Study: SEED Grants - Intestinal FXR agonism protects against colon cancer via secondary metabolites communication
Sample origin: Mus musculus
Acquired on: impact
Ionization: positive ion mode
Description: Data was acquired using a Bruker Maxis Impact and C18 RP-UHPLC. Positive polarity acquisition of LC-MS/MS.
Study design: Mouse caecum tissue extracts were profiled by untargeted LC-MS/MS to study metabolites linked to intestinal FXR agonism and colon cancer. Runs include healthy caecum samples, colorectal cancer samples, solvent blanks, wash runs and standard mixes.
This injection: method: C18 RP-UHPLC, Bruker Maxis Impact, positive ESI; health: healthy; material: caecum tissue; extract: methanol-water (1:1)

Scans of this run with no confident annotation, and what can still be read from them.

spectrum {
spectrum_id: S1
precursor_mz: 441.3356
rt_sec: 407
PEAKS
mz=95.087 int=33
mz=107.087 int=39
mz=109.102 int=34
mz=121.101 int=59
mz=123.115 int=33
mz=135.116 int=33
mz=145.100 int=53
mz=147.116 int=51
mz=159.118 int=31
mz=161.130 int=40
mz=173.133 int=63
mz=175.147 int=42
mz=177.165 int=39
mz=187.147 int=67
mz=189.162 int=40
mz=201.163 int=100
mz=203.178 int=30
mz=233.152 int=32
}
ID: Composition C29H45O3+; not identified further. This scan alone may not settle the call.

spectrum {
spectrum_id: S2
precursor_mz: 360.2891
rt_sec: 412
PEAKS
mz=122.062 int=2
mz=132.080 int=1 C9H10N+
mz=148.115 int=1
mz=150.054 int=21 C8H8NO2+
mz=151.062 int=4 C8H9NO2+•
mz=152.071 int=2 C8H10NO2+
mz=162.126 int=2
mz=164.071 int=7 C9H10NO2+
mz=178.087 int=2 C10H12NO2+
mz=190.159 int=2 C13H20N+
mz=206.116 int=3
mz=234.146 int=3
mz=262.180 int=2 C16H24NO2+ loss of C7H14
mz=276.197 int=2
mz=290.214 int=1
mz=304.231 int=2
mz=318.245 int=2
mz=360.290 int=100 C23H38NO2+ precursor
}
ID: Best ion formula, uncertain: C23H38NO2+.

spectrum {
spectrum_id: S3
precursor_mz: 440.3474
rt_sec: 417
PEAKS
mz=95.086 int=12 C7H11+
mz=97.105 int=11
mz=113.072 int=54
mz=114.055 int=11 C5H8NO2+
mz=115.089 int=11
mz=121.101 int=16 C9H13+
mz=123.116 int=11
mz=135.117 int=27 C10H15+
mz=136.076 int=14 C8H10NO+
mz=147.117 int=13 C11H15+
mz=159.077 int=100 C6H11N2O3+
mz=161.133 int=10 C12H17+
mz=173.131 int=11
mz=177.166 int=11
mz=187.148 int=14 C14H19+
mz=203.176 int=10 C10H23N2O2+
mz=265.251 int=23
mz=423.322 int=15 C24H43N2O4+ loss of NH3
}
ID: Tentatively the lipid FA 18:1 amide of citrulline (C24H45N3O4, [M+H]+).

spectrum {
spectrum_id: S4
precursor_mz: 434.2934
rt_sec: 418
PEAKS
mz=107.086 int=3
mz=113.058 int=3
mz=145.098 int=4
mz=147.119 int=5
mz=159.117 int=6 C12H15+
mz=161.133 int=11 C12H17+
mz=173.134 int=6
mz=179.037 int=7 C6H11O4S+
mz=187.145 int=3
mz=200.152 int=4
mz=201.163 int=5 C15H21+
mz=255.210 int=100 C19H27+
mz=256.216 int=20
mz=257.221 int=4
mz=273.220 int=64
mz=274.225 int=12
mz=415.319 int=10
mz=416.325 int=4
}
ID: Composition C22H44NO5S+; not identified further. This scan alone may not settle the call.

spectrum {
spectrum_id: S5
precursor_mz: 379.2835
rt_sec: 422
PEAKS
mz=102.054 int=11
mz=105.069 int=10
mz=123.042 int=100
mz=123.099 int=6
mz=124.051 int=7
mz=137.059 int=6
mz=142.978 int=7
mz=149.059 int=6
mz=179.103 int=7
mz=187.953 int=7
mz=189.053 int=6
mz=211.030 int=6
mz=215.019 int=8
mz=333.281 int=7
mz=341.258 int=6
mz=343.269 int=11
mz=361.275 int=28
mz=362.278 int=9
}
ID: Best ion formula, uncertain: C23H39O4+. Some main peaks are unassigned, so the spectrum may be mixed.

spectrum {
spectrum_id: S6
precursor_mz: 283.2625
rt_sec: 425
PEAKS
mz=81.068 int=16
mz=91.054 int=19 C7H7+
mz=93.071 int=56 C7H9+
mz=95.086 int=49 C7H11+
mz=97.067 int=30
mz=97.102 int=41 C7H13+
mz=107.086 int=94 C8H11+
mz=109.101 int=27 C8H13+
mz=111.079 int=20
mz=111.119 int=11
mz=121.101 int=100 C9H13+
mz=135.117 int=88 C10H15+
mz=139.112 int=21 C9H15O+
mz=149.132 int=34 C11H17+
mz=153.128 int=15 C10H17O+
mz=163.146 int=16
mz=177.163 int=19
mz=247.240 int=17
}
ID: Likely formula C18H34O2 ([M+H]+, ion C18H35O2+). Likely class: Fatty Acyls.

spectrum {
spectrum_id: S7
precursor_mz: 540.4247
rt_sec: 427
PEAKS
mz=81.070 int=2
mz=95.085 int=2
mz=102.092 int=4 C5H12NO+
mz=103.106 int=1
mz=123.116 int=10 C9H15+
mz=177.168 int=1
mz=283.263 int=42 C18H35O2+
mz=284.189 int=1
mz=284.267 int=8
mz=285.266 int=1
mz=300.286 int=5
mz=340.321 int=100 C21H42NO2+
mz=341.322 int=18
mz=342.329 int=4
mz=362.233 int=1
mz=366.337 int=8 C23H44NO2+
mz=422.391 int=1
mz=540.424 int=16 C31H58NO6+ precursor
}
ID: Likely formula C31H57NO6 ([M+H]+, ion C31H58NO6+). Likely class: Fatty Acyls.
Chance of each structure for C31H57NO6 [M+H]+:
- CCCCCCCCCCCCCCCC(=O)OCCN1C(C)(C)CC(OC(=O)CCC(=O)O)CC1(C)C (in silico): 23%
- none of these: 77%

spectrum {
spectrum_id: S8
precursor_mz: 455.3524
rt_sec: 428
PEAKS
mz=119.084 int=20
mz=145.100 int=23
mz=147.118 int=26 C11H15+
mz=149.132 int=55 C11H17+
mz=161.133 int=35 C12H17+
mz=173.132 int=19 C13H17+
mz=175.149 int=52 C13H19+
mz=177.164 int=100 C13H21+
mz=185.132 int=34 C14H17+
mz=189.164 int=46 C14H21+
mz=199.147 int=54
mz=201.162 int=22
mz=203.144 int=36 C14H19O+
mz=203.180 int=28 C15H23+
mz=217.157 int=52
mz=231.136 int=18
mz=245.154 int=34 C16H21O2+
mz=439.320 int=25 C29H43O3+ loss of CH4
}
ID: Likely formula C30H46O3 ([M+H]+, ion C30H47O3+).

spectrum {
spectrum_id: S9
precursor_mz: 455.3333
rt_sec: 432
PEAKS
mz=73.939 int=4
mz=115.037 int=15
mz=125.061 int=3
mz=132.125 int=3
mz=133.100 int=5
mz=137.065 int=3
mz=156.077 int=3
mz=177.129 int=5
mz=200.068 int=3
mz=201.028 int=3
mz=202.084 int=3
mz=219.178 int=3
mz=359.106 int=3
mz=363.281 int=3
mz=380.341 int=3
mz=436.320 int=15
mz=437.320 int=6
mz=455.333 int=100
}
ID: Composition C24H48NaO6+; not identified further. This scan alone may not settle the call.

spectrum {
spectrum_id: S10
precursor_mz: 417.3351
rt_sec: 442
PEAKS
mz=108.108 int=4
mz=109.065 int=13 C7H9O+
mz=117.072 int=5
mz=137.059 int=100 C8H9O2+
mz=137.133 int=5 C10H17+
mz=138.064 int=9
mz=139.061 int=5
mz=160.123 int=4
mz=163.075 int=9 C10H11O2+
mz=165.129 int=4
mz=173.133 int=6 C13H17+
mz=177.095 int=18
mz=184.120 int=4
mz=187.143 int=4
mz=191.109 int=5
mz=316.308 int=5
mz=370.346 int=16
mz=371.353 int=6
}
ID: Best ion formula, uncertain: C27H45O3+.

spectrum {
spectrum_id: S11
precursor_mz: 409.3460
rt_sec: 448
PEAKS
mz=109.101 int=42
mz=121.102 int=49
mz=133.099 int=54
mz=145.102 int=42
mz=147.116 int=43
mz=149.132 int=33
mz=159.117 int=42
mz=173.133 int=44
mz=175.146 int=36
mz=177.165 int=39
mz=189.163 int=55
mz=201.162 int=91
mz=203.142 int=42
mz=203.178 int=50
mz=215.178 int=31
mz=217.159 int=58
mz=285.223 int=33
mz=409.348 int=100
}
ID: Composition C29H45O+; not identified further. This scan alone may not settle the call.

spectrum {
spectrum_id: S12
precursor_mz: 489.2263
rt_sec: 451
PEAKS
mz=83.050 int=3
mz=103.050 int=3
mz=105.070 int=100 C8H9+
mz=106.072 int=10
mz=119.048 int=11 C8H7O+
mz=119.102 int=3
mz=121.065 int=6 C8H9O+
mz=121.099 int=3
mz=129.058 int=4
mz=177.126 int=3
mz=191.175 int=3
mz=197.113 int=3
mz=200.103 int=3
mz=246.079 int=3
mz=249.112 int=14 C14H17O4+
mz=250.115 int=5
mz=299.698 int=3
mz=311.201 int=3
}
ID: Best ion formula, uncertain: C30H33O6+. Another ion of the same compound would help confirm this.

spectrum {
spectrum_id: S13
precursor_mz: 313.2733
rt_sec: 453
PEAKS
mz=91.055 int=18
mz=93.070 int=56 C7H9+
mz=95.086 int=100 C7H11+
mz=105.071 int=51 C8H9+
mz=107.085 int=32 C8H11+
mz=109.100 int=37 C8H13+
mz=111.079 int=20
mz=119.085 int=49 C9H11+
mz=121.100 int=28
mz=123.116 int=13 C9H15+
mz=133.101 int=52 C10H13+
mz=135.116 int=43
mz=136.119 int=14
mz=137.096 int=21 C9H13O+
mz=147.117 int=19 C11H15+
mz=149.132 int=22 C11H17+
mz=161.134 int=17
mz=175.146 int=13
}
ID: Best ion formula, uncertain: C19H37O3+. Another ion of the same compound would help confirm this.

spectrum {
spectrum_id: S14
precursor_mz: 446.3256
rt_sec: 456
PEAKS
mz=91.056 int=3
mz=97.104 int=2
mz=119.049 int=10 C8H7O+
mz=121.100 int=3
mz=123.045 int=15
mz=123.119 int=1
mz=124.046 int=2
mz=136.075 int=100 C8H10NO+
mz=136.112 int=2
mz=137.079 int=8
mz=147.042 int=20
mz=153.038 int=2
mz=165.054 int=67 C9H9O3+
mz=166.057 int=6
mz=177.096 int=2
mz=182.080 int=31 C9H12NO3+
mz=183.084 int=4
mz=444.331 int=2
}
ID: Composition C27H44NO4+; not identified further. This scan alone may not settle the call.

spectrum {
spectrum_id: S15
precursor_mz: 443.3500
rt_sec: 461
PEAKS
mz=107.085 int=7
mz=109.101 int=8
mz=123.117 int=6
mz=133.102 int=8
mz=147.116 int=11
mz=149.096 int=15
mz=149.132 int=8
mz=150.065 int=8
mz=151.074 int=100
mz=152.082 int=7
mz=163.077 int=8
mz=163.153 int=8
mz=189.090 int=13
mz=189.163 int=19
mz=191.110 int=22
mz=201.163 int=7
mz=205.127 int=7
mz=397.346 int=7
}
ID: Best ion formula, uncertain: C29H47O3+. This scan alone may not settle the call.

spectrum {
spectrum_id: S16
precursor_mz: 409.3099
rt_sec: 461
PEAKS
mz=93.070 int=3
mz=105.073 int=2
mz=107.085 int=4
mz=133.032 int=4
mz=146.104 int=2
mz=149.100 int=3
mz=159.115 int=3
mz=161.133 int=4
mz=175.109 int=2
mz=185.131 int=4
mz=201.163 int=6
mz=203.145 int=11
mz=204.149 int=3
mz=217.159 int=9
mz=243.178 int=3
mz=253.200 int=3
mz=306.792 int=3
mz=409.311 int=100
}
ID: Best ion formula, uncertain: C28H41O2+.

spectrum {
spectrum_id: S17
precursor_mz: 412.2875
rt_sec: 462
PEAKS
mz=95.088 int=9
mz=104.054 int=56 C4H10NS+
mz=107.089 int=9
mz=109.100 int=8
mz=133.031 int=61 C5H9O2S+
mz=133.102 int=9 C10H13+
mz=134.033 int=10
mz=135.029 int=12
mz=135.115 int=11
mz=150.058 int=100 C5H12NO2S+
mz=151.058 int=8 C9H11S+
mz=161.133 int=12 C12H17+
mz=175.148 int=8 C13H19+
mz=177.093 int=8 C8H17O2S+
mz=215.033 int=8
mz=318.280 int=11
mz=364.284 int=54 C22H38NO3+ loss of CH4S
mz=365.295 int=8
}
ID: Probably FA 18:2 amide of methionine, C23H41NO3S, as [M+H]+. This scan alone may not settle the call.

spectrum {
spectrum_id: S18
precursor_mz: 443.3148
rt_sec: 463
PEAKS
mz=109.101 int=18 C8H13+
mz=119.088 int=16
mz=121.103 int=14
mz=123.079 int=14
mz=135.119 int=15
mz=151.076 int=100 C9H11O2+
mz=161.134 int=17
mz=163.112 int=16 C11H15O+
mz=163.146 int=18
mz=177.163 int=24 C13H21+
mz=187.147 int=22
mz=189.162 int=29
mz=191.106 int=79 C12H15O2+
mz=201.164 int=31 C15H21+
mz=203.181 int=21
mz=205.124 int=31
mz=395.333 int=17
mz=397.350 int=19
}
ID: Likely formula C28H42O4 ([M+H]+, ion C28H43O4+).
Chance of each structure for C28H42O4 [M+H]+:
- CC(=CCCC(C)=CCCC1(C)CCc2c(C)c(O)cc(C)c2O1)CCC=C(CO)CO: 23%
- CC(=CCCC(C)=CCCC1(C)CCc2cc(O)c(C)c(C)c2O1)CCC=C(CO)CO: 22%
- CC(C)=CC(O)C(O)C(C)=CCCC(C)=CCCC1(C)CCc2cc(O)c(C)c(C)c2O1: 6%
- none of these: 49%

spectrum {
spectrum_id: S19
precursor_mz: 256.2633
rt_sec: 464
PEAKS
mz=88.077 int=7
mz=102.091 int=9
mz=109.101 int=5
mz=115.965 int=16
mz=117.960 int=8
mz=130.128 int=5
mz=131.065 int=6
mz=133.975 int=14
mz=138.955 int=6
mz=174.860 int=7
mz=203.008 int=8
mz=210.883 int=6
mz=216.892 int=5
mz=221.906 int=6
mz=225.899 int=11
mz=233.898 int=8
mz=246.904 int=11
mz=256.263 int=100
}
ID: Best ion formula, uncertain: C16H34NO+.

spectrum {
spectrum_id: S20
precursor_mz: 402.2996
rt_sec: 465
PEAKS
mz=104.050 int=9 C7H6N+
mz=107.084 int=9
mz=115.968 int=11
mz=116.966 int=7
mz=120.080 int=100 C8H10N+
mz=121.081 int=8
mz=133.973 int=9
mz=150.056 int=10
mz=159.117 int=6 C12H15+
mz=161.131 int=11
mz=166.087 int=29 C9H12NO2+
mz=193.050 int=6
mz=205.010 int=8
mz=222.189 int=7
mz=257.225 int=9 C19H29+
mz=258.231 int=6
mz=290.923 int=7
mz=352.282 int=7
}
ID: Probably FA 16:1 amide of phenylalanine, C25H39NO3, as [M+H]+.

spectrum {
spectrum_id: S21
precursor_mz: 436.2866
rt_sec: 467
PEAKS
mz=119.086 int=26 C9H11+
mz=121.100 int=18 C9H13+
mz=133.032 int=15 C5H9O2S+
mz=135.117 int=14 C10H15+
mz=147.117 int=15 C11H15+
mz=150.058 int=17 C5H12NO2S+
mz=159.117 int=14 C12H15+
mz=163.150 int=12
mz=175.148 int=14 C13H19+
mz=177.164 int=18 C13H21+
mz=189.162 int=65
mz=191.179 int=39 C14H23+
mz=201.163 int=30 C15H21+
mz=203.179 int=100 C15H23+
mz=205.195 int=23 C15H25+
mz=249.180 int=13
mz=269.226 int=13 C20H29+
mz=287.240 int=14 C17H35OS+
}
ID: Best ion formula, uncertain: C25H42NO3S+. This scan alone may not settle the call.

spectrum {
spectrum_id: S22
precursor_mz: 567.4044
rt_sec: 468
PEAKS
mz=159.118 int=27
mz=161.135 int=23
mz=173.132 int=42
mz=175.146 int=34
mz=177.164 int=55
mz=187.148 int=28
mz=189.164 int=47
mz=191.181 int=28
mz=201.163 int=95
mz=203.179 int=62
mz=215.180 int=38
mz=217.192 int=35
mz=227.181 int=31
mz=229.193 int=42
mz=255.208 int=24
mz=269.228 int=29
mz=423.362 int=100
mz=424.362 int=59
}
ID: Best ion formula, uncertain: C36H55O5+. This scan alone may not settle the call.

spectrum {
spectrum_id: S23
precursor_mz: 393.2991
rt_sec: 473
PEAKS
mz=103.054 int=6 C8H7+
mz=111.043 int=13 C6H7O2+
mz=120.080 int=7
mz=121.045 int=9
mz=123.043 int=100 C7H7O2+
mz=123.119 int=7
mz=128.106 int=6
mz=137.059 int=11 C8H9O2+
mz=163.067 int=9
mz=171.026 int=6
mz=173.141 int=6
mz=177.158 int=11
mz=189.006 int=7
mz=226.103 int=7
mz=284.098 int=6
mz=341.784 int=6
mz=358.170 int=13
mz=375.313 int=7
}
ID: Likely formula C24H40O4 ([M+H]+, ion C24H41O4+).

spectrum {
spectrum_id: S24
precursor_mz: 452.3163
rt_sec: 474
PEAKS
mz=91.053 int=7
mz=103.054 int=10 C8H7+
mz=105.071 int=15
mz=119.085 int=8 C9H11+
mz=120.082 int=100 C8H10N+
mz=121.085 int=9
mz=121.100 int=8 C9H13+
mz=131.069 int=6
mz=145.098 int=8
mz=166.086 int=34 C9H12NO2+
mz=167.086 int=10 C13H11+
mz=171.115 int=7
mz=178.089 int=9
mz=185.131 int=8
mz=188.065 int=9
mz=199.150 int=10
mz=203.180 int=11 C15H23+
mz=269.228 int=9
}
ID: Probably FA 20:4 amide of phenylalanine, C29H41NO3, as [M+H]+. This scan alone may not settle the call.

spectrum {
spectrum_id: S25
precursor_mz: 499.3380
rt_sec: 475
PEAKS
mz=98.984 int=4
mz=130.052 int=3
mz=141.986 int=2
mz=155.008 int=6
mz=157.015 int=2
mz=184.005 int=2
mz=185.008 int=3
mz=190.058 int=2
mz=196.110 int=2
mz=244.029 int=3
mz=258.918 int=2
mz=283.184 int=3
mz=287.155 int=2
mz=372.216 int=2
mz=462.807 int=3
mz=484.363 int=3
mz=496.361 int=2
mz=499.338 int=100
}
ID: Best ion formula, uncertain: C24H52O8P+. This scan alone may not settle the call.
